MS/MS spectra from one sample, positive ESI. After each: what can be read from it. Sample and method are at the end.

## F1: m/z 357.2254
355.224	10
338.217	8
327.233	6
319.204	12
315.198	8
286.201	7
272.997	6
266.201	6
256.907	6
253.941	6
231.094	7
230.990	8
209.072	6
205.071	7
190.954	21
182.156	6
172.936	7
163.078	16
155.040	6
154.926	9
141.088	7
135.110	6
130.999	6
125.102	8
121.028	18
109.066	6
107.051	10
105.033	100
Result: Best ion formula, uncertain: C19H33O6+. It comes off at 6.3 min.
Peak formulas, by exact mass: 105.033 = C7H5O+; 121.028 = C7H5O2+; 205.071 = C8H13O6+ (loss of C11H20)

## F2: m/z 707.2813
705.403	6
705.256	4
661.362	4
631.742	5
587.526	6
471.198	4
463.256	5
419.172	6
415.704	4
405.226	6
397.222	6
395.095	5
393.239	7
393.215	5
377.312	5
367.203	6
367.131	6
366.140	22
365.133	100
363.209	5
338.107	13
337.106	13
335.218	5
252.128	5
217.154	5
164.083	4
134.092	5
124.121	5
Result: Best ion formula, uncertain: C40H44NaO10+. It comes off at 6.3 min.
Peak formulas, by exact mass: 335.218 = C18H32NaO4+; 337.106 = C20H17O5+; 338.107 = C27H14+•; 363.209 = C28H27+; 365.133 = C20H22NaO5+; 397.222 = C21H33O7+; 405.226 = C23H33O6+

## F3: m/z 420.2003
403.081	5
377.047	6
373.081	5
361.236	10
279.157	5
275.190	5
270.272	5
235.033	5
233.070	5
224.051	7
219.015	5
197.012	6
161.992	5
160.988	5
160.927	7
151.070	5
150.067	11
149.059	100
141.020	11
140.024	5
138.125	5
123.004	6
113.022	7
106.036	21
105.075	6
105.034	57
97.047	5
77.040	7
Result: [M+NH4]+ of C22H26O7; best candidate, uncertain: 2-[2-[2-(2-benzoyloxyethoxy)ethoxy]ethoxy]ethyl benzoate, O=C(OCCOCCOCCOCCOC(=O)c1ccccc1)c1ccccc1. Likely class: Benzene and substituted derivatives. It comes off at 6.4 min.
Peak formulas, by exact mass: 105.034 = C7H5O+; 113.022 = C5H5O3+; 149.059 = C9H9O2+; 150.067 = C9H10O2+•; 279.157 = C16H23O4+ (loss of C6H7NO3)
Structure candidates for C22H26O7 [M+NH4]+, most likely first: 2-[2-[2-(2-benzoyloxyethoxy)ethoxy]ethoxy]ethyl benzoate, O=C(OCCOCCOCCOCCOC(=O)c1ccccc1)c1ccccc1 0.68; none of these 0.32

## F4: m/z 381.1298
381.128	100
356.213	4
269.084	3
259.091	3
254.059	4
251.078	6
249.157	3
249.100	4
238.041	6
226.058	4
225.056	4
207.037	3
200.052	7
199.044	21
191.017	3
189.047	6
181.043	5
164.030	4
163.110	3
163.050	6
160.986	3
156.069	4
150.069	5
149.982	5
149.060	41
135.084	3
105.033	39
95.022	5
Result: [M+Na]+ of C20H22O6; best candidate, uncertain: Triethylene glycol dibenzoate, O=C(OCCOCCOCCOC(=O)c1ccccc1)c1ccccc1. This scan alone may not settle the call. It comes off at 6.4 min.
Peak formulas, by exact mass: 105.033 = C7H5O+; 149.060 = C9H9O2+; 381.128 = precursor
Structure candidates for C20H22O6 [M+Na]+, most likely first: Triethylene glycol dibenzoate, O=C(OCCOCCOCCOC(=O)c1ccccc1)c1ccccc1 0.67; 2-[2-[2-(2-benzoyloxyethoxy)ethoxy]ethyl]benzoic acid, O=C(OCCOCCOCCc1ccccc1C(=O)O)c1ccccc1 0.07; none of these 0.26

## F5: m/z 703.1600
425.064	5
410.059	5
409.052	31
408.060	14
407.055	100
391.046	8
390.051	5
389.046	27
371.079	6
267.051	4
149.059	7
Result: Candidate ion formulas, none certain: C28H35N2O17S+ (98% of fragment height). It comes off at 6.4 min.

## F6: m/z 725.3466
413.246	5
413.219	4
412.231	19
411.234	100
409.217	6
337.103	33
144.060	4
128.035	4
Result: Best ion formula, uncertain: C38H54NaO12+. It comes off at 6.5 min.
Peak formulas, by exact mass: 337.103 = C18H18NaO5+; 409.217 = C20H34NaO7+; 411.234 = C20H36NaO7+; 413.246 = C29H33O2+

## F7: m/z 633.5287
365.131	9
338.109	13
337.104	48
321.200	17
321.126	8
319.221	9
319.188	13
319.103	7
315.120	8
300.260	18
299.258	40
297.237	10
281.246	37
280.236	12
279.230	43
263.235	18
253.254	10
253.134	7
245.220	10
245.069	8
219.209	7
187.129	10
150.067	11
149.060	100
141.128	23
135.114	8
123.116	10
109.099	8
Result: Best ion formula, uncertain: C36H73O8+. It comes off at 6.5 min.
Peak formulas, by exact mass: 123.116 = C9H15+; 149.060 = C9H9O2+; 150.067 = C9H10O2+•; 279.230 = C18H31O2+; 281.246 = C18H33O2+; 299.258 = C18H35O3+

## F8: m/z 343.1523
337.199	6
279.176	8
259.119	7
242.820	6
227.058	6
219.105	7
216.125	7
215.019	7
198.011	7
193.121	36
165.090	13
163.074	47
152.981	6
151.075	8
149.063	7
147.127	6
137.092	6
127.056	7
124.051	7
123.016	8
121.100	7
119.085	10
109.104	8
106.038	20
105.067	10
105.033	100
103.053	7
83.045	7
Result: [M+H]+ of C20H22O5; probably Di(propylene glycol) dibenzoate, CC(COCC(C)OC(=O)c1ccccc1)OC(=O)c1ccccc1 or a near isomer. It comes off at 6.5 min.
Peak formulas, by exact mass: 103.053 = C8H7+; 105.033 = C7H5O+; 119.085 = C9H11+; 121.100 = C9H13+; 151.075 = C9H11O2+ (loss of C11H12O3); 163.074 = C10H11O2+ (loss of C10H12O3); 165.090 = C10H13O2+ (loss of C10H10O3); 193.121 = C12H17O2+ (loss of C8H6O3)
Structure candidates for C20H22O5 [M+H]+, most likely first: Di(propylene glycol) dibenzoate, CC(COCC(C)OC(=O)c1ccccc1)OC(=O)c1ccccc1 0.43; 3-(2-benzoyloxypropoxy)propyl benzoate, CC(COCCCOC(=O)c1ccccc1)OC(=O)c1ccccc1 0.10; 2-(2-benzoyloxypropoxy)propyl benzoate, CC(COC(=O)c1ccccc1)OCC(C)OC(=O)c1ccccc1 0.06; none of these 0.41

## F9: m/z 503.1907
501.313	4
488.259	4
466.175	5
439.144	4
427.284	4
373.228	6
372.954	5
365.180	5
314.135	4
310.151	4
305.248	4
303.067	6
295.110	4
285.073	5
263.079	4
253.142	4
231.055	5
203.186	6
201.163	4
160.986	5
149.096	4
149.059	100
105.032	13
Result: C26H31O10+; most likely C26H30O10 as [M+H]+. No structure assigned. This scan alone may not settle the call. It comes off at 6.6 min.
Peak formulas, by exact mass: 149.059 = C9H9O2+; 149.096 = C10H13O+; 201.163 = C15H21+; 253.142 = C14H21O4+
Structure candidates for C26H30O10 [M+H]+, most likely first: O=C(CCC(=O)OCCOCCOC(=O)c1ccccc1)OCCOCCOC(=O)c1ccccc1 (in silico) 0.11; none of these 0.89

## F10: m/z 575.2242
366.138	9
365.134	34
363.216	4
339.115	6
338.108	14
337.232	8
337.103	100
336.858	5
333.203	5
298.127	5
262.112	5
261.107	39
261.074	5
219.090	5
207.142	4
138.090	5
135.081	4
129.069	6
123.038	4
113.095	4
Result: C31H36NaO9+; most likely C31H36O9 as [M+Na]+. No structure assigned. This scan alone may not settle the call. It comes off at 6.6 min.
Peak formulas, by exact mass: 113.095 = C7H13O+; 129.069 = C10H9+; 135.081 = C9H11O+; 261.074 = C14H13O5+; 337.103 = C18H18NaO5+; 363.216 = C21H31O5+; 365.134 = C20H22NaO5+

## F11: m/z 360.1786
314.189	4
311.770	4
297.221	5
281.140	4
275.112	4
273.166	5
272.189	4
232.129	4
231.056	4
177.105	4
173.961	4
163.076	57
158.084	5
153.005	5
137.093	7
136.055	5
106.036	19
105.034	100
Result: Best ion formula, uncertain: C20H26NO5+. It comes off at 6.7 min.
Peak formulas, by exact mass: 105.034 = C7H5O+; 163.076 = C10H11O2+ (loss of C10H15NO3)

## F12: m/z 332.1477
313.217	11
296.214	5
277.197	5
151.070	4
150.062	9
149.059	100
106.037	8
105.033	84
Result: Best ion formula, uncertain: C18H22NO5+. This ion alone may not settle the call. It comes off at 6.7 min.
Peak formulas, by exact mass: 105.033 = C7H5O+; 149.059 = C9H9O2+ (loss of C9H13NO3)

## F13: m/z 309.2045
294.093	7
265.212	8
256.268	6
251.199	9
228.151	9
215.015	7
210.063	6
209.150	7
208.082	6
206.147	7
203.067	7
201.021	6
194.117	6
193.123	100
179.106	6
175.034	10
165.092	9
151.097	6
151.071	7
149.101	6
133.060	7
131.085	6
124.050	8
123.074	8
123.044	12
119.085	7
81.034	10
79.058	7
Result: Best ion formula, uncertain: C18H29O4+. It comes off at 6.8 min.
Peak formulas, by exact mass: 81.034 = C5H5O+; 119.085 = C9H11+ (loss of C9H18O4); 123.044 = C7H7O2+ (loss of C11H22O2); 131.085 = C10H11+ (loss of C8H18O4); 179.106 = C11H15O2+ (loss of C7H14O2); 193.123 = C12H17O2+ (loss of C6H12O2); 251.199 = C16H27O2+ (loss of C2H2O2)

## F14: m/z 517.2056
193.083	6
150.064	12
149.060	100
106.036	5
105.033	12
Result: Best ion formula, uncertain: C27H33O10+. This scan alone may not settle the call. It comes off at 6.8 min.
Peak formulas, by exact mass: 105.033 = C7H5O+; 149.060 = C9H9O2+

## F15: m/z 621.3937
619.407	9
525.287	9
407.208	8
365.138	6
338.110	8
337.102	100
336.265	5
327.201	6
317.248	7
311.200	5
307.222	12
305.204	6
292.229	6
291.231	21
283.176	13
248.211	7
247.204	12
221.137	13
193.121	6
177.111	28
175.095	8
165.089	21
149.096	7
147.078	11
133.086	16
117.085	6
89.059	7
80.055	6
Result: Fragments with one fitting formula: 149.096 C10H13O+, 133.086 C6H13O3+, 89.059 C4H9O2+. Often a marker: 133.086 (polyethylene glycol unit); isomers are possible. It comes off at 6.8 min.

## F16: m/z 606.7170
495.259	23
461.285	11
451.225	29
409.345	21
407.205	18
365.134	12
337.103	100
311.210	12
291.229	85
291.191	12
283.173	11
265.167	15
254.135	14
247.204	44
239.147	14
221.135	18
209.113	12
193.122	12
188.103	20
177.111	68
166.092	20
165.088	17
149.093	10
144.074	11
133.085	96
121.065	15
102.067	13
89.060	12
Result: Fragments with one fitting formula: 121.065 C8H9O+, 89.060 C4H9O2+. It comes off at 6.8 min.

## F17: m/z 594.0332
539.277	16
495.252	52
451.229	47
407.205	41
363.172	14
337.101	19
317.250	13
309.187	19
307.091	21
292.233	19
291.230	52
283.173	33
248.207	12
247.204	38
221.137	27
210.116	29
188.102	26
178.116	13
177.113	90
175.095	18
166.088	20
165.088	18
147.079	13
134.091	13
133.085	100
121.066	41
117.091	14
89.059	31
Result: Fragments with one fitting formula: 117.091 C6H13O2+, 89.059 C4H9O2+. Often a marker: 89.059 (polyethylene glycol unit); isomers are possible. It comes off at 6.9 min.

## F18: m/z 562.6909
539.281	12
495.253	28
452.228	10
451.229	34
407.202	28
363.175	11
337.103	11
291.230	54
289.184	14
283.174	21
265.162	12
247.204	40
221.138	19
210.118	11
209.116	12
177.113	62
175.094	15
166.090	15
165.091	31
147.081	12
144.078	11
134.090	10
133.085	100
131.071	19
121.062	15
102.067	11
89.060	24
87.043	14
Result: Fragments with one fitting formula: 131.071 C6H11O3+, 89.060 C4H9O2+, 87.043 C4H7O2+. Often a marker: 89.060 (polyethylene glycol unit); isomers are possible. It comes off at 6.9 min.

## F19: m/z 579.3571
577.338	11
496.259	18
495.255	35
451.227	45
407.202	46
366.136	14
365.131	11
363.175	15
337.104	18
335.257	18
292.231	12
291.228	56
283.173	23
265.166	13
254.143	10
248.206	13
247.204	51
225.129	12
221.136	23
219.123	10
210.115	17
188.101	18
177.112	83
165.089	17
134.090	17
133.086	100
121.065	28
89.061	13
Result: Fragments with one fitting formula: 133.086 C6H13O3+, 121.065 C8H9O+. Often a marker: 133.086 (polyethylene glycol unit); isomers are possible. It comes off at 6.9 min.

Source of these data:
Sample origin: Homo sapiens
MS platform: maXis
Study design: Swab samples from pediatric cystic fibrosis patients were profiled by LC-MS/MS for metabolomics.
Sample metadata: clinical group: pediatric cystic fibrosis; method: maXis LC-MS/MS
Study: Pediatric CF samples
